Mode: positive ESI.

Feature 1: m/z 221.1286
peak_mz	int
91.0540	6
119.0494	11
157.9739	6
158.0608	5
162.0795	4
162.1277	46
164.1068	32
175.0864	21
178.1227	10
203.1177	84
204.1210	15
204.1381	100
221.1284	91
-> C12H17N2O2+; most likely C12H16N2O2 as [M+H]+. No structure assigned. Confidence 0.78. Eluted at 3.7 min.
Peak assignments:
- 91.0540 C7H7+
- 119.0494 C8H7O+
- 158.0608 C10H8NO+ loss of C2H9NO
- 162.1277 C11H16N+ loss of CHNO2
- 164.1068 C10H14NO+ loss of C2H3NO
- 175.0864 C10H11N2O+ loss of C2H6O
- 178.1227 C11H16NO+ loss of HNCO
- 203.1177 C12H15N2O+ loss of H2O
- 221.1284 C12H17N2O2+ (precursor)

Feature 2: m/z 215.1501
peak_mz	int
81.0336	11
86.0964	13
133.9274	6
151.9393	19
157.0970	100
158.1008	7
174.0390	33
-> Low-mass fragments fit 157.0970 C7H13N2O2+, 86.0964 C5H12N+. Eluted at 3.2 min.

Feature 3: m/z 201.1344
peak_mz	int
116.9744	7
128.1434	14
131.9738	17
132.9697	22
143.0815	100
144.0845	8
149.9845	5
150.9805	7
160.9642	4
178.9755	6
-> Low-mass fragments fit 143.0815 C6H11N2O2+, 128.1434 C8H18N+. Eluted at 3.2 min.

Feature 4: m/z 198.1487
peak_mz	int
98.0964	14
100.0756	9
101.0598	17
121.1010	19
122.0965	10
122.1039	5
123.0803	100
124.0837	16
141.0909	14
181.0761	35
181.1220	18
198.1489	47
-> C11H20NO2+; most likely C11H19NO2 as [M+H]+. No structure assigned. Confidence 0.87. Eluted at 3.1 min.
Peak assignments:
- 98.0964 C6H12N+
- 100.0756 C5H10NO+ loss of C6H10O
- 101.0598 C5H9O2+ loss of C6H11N
- 121.1010 C9H13+ loss of C2H7NO2
- 122.0965 C8H12N+ loss of C3H8O2
- 123.0803 C8H11O+ loss of C3H9NO
- 141.0909 C8H13O2+ loss of C3H7N
- 181.1220 C11H17O2+ loss of NH3
- 198.1489 C11H20NO2+ (precursor)

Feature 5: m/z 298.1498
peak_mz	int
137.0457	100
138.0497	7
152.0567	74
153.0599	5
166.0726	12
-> Ranked ion formulas (unconfirmed): C12H20N5O4+, score 0.09. Low-mass fragments fit 137.0457 C5H5N4O+. Eluted at 2.4 min.

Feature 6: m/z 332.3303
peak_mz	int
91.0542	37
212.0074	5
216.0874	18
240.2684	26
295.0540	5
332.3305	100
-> Tentatively Benzyl-dimethyl-tetradecylammonium, CCCCCCCCCCCCCC[N+](C)(C)Cc1ccccc1 or a related isomer (C23H42N, [M]+). Likely class: Benzene and substituted derivatives. Confidence 0.63. Eluted at 2.8 min.
Peak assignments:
- 91.0542 C7H7+
- 240.2684 C16H34N+ loss of C7H8
- 332.3305 C23H42N+ (precursor)
Structure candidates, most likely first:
- Benzyl-dimethyl-tetradecylammonium, CCCCCCCCCCCCCC[N+](C)(C)Cc1ccccc1 as [M]+ (0.63)
- Piptamine(antibiotic), CCCCCCCCCCCCCCCN(C)Cc1ccccc1 as [M+H]+ (0.04)
- N-benzylhexadecan-1-amine, CCCCCCCCCCCCCCCCNCc1ccccc1 as [M+H]+ (0.03)
- none of these (0.30)

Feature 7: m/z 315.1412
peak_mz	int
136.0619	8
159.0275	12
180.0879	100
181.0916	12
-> Ranked ion formulas (unconfirmed): C11H19N6O5+, score 0.12. Low-mass fragments fit 136.0619 C5H6N5+. Eluted at 2.6 min.

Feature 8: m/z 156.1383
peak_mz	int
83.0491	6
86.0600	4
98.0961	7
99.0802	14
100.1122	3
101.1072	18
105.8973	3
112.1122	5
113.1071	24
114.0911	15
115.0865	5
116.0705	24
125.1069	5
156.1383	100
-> C9H18NO+; most likely C9H17NO as [M+H]+. No structure assigned. Eluted at 3.8 min.

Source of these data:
Species: Homo sapiens
MS platform: Q Exactive
Clinical group: cystic fibrosis
Method: HILIC positive DDA Q Exactive
Extract: methanol, then water/methanol 4:1
Treatment: tobramycin
Material: sputum
Data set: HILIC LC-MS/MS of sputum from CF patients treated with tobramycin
Tags: Cystic fibrosis, HILIC, Sputum
MassIVE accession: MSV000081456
